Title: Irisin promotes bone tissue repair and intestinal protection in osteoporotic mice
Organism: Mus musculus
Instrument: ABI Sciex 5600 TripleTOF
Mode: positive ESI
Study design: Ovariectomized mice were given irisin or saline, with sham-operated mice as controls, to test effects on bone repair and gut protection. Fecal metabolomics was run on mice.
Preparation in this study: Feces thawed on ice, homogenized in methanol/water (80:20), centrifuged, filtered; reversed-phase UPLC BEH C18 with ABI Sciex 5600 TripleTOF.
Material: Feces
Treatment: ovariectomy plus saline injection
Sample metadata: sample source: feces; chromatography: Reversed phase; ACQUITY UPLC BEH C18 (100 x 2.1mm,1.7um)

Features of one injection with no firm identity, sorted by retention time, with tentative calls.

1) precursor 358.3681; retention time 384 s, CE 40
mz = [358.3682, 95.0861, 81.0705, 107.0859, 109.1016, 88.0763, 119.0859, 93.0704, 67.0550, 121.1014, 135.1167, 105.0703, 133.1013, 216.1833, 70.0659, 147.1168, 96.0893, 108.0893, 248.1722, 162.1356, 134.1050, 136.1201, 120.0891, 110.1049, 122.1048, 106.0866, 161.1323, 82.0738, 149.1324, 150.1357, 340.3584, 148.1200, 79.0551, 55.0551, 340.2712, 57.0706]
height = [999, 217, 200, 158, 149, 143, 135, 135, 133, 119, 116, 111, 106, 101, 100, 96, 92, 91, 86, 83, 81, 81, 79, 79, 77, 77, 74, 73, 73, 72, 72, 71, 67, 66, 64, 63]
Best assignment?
The ion is C22H48NO2+. A better scan would help confirm this. The spectrum may be mixed.

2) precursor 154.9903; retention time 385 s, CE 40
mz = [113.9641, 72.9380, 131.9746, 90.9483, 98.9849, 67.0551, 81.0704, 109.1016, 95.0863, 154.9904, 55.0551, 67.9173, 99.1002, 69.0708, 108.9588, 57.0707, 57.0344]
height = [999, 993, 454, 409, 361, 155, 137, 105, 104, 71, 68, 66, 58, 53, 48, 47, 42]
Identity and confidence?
No formula scored well. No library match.

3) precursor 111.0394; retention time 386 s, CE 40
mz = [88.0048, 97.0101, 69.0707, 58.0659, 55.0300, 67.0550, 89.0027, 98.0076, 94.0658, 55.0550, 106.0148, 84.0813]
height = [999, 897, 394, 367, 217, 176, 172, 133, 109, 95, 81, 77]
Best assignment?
No formula scored well. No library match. The spectrum may be mixed.

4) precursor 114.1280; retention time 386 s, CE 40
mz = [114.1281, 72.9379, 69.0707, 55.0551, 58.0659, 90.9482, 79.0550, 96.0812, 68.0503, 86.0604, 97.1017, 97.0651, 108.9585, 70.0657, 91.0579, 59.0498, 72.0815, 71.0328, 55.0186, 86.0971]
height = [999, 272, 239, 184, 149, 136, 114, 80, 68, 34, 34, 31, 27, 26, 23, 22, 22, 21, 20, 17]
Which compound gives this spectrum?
Ion formula probably C7H16N+. This spectrum alone may not be enough to confirm it. The spectrum may be mixed.

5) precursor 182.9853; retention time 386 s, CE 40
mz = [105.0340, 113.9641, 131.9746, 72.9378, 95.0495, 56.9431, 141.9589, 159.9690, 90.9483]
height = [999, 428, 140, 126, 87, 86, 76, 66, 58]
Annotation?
Likely inorganic or metal-containing ion. Confidence 0.80. The spectrum may be mixed.

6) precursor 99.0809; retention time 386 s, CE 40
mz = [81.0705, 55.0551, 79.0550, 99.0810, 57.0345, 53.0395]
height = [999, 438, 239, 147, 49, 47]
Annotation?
Likely formula C6H10O ([M+H]+, ion C6H11O+). Confidence 0.78. The spectrum may be mixed.
Chance of each structure for C6H10O [M+H]+: Cyclohexanone, O=C1CCCCC1 18%; 3-methylcyclopentanone, CC1CCC(=O)C1 8%; 4-hexen-3-one, CC=CC(=O)CC 7%; none of these 67%
Peak assignments: 53.0395 = C4H5+ (C2H6O lost); 55.0551 = C4H7+ (C2H4O lost); 57.0345 = C3H5O+ (C3H6 lost); 81.0705 = C6H9+ (H2O lost); 99.0810 = C6H11O+ (precursor)

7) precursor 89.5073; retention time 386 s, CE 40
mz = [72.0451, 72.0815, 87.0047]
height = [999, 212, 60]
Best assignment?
No formula scored well. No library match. The spectrum may be mixed.

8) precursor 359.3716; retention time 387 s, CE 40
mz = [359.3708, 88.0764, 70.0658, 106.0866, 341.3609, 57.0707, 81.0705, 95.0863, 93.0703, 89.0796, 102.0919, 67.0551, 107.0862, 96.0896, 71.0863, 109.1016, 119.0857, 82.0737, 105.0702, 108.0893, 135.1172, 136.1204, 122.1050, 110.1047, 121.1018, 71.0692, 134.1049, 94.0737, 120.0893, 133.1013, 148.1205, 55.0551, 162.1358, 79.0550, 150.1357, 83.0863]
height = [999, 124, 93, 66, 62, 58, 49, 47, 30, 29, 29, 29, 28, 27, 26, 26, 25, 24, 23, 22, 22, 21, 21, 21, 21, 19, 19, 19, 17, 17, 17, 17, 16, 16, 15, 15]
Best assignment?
The ion is C22H48NO2+. What was isolated is the M+1 isotope of that ion. Confidence 0.98.
